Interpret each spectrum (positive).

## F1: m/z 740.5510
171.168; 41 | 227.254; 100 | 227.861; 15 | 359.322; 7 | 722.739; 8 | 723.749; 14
Ion formula probably C38H78NO12+. This scan alone may not settle the call. Much of the strong signal is not assigned to this ion. tR 27.0 min.

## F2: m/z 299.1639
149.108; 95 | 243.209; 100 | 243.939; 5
Ion formula probably C19H23O3+. This scan alone may not settle the call. Much of the strong signal is not assigned to this ion. tR 26.9 min.

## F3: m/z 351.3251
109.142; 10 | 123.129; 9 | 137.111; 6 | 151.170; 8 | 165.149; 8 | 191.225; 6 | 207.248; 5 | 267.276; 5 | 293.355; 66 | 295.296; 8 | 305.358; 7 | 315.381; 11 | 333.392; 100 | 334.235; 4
Composition C23H43O2+; not identified further. This scan alone may not settle the call. Much of the strong signal is not assigned to this ion. tR 26.7 min.

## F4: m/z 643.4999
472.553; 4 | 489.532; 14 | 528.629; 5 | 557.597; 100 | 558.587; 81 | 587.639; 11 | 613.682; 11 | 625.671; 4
Reads as inorganic or metal-containing ion. tR 27.0 min.

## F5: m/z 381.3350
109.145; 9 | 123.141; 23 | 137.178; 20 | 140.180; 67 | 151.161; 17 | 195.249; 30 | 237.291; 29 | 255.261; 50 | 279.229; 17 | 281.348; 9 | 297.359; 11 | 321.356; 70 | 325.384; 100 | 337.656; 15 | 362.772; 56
Composition C24H45O3+; not identified further. This scan alone may not settle the call. Much of the strong signal is not assigned to this ion. tR 26.8 min.

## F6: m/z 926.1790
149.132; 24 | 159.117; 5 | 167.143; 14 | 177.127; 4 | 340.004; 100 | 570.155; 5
By mass alone: 159.117 C12H15+, 149.132 C11H17+. No confident formula. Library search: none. tR 26.7 min.

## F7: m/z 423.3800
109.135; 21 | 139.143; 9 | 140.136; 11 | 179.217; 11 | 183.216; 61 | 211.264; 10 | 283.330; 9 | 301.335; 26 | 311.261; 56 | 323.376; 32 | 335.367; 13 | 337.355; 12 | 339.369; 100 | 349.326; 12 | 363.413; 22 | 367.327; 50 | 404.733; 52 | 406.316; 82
Composition C27H51O3+; not identified further. This scan alone may not settle the call. Much of the strong signal is not assigned to this ion. tR 27.1 min.

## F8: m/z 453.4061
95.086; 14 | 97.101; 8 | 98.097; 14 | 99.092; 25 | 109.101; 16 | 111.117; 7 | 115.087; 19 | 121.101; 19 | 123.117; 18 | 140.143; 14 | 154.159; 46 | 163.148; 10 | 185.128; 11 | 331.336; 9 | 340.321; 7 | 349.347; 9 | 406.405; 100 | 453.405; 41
By mass alone: 154.159 C10H20N+, 123.117 C9H15+, 121.101 C9H13+, 115.087 C5H11N2O+, 109.101 C8H13+, 99.092 C5H11N2+, 98.097 C6H12N+, 95.086 C7H11+. Formula candidates: C27H53N2O3+, score 0.65. If right, neutral C27H52N2O3, [M+H]+. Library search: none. tR 27.1 min.

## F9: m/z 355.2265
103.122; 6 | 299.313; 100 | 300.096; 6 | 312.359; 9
Ion formula probably C23H31O3+. This scan alone may not settle the call. Much of the strong signal is not assigned to this ion. tR 26.7 min.

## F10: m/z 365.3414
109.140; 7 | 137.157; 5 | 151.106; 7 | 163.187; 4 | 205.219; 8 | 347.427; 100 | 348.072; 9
Composition C24H45O2+; not identified further. This scan alone may not settle the call. Much of the strong signal is not assigned to this ion. tR 27.1 min.

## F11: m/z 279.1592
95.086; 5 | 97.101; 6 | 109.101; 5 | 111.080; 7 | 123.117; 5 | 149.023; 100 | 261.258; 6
Ion C16H23O4+, likely [M+H]+ of C16H22O4; structure open. tR 26.6 min.
Structure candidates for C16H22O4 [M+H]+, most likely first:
Diisobutyl phthalate, CC(C)COC(=O)c1ccccc1C(=O)OCC(C)C 17%
Dibutyl phthalate, CCCCOC(=O)c1ccccc1C(=O)OCCCC 14%
Octyl hydrogen phthalate, CCCCCCCCOC(=O)c1ccccc1C(=O)O 13%
MEHP, CCCCC(CC)COC(=O)c1ccccc1C(=O)O 8%
not listed 48%

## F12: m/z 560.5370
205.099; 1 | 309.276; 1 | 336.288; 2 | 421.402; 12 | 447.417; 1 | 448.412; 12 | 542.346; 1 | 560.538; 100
Formula candidates: C37H70NO2+, score 0.59. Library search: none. tR 27.1 min.

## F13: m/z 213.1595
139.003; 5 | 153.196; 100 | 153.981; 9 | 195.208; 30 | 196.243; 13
Ion formula probably C11H21N2O2+. Much of the strong signal is not assigned to this ion. tR 26.8 min.

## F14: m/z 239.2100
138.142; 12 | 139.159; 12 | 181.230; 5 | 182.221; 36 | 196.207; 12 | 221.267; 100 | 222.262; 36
Ion formula probably C14H27N2O+. This scan alone may not settle the call. Much of the strong signal is not assigned to this ion. tR 26.7 min.

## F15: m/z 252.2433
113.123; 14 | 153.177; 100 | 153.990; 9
Composition C15H30N3+; not identified further. This scan alone may not settle the call. Much of the strong signal is not assigned to this ion. tR 26.9 min.

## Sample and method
Organism or sample type: Homo sapiens
Mass spectrometer: LTQ Orbitrap Velos
Sample: method: lipidomics LC-MS/MS positive mode, HSS T3 column, LTQ Orbitrap Velos; time: 36 h; material: primary human airway epithelial cells; treatment: icMERS-CoV infection
Data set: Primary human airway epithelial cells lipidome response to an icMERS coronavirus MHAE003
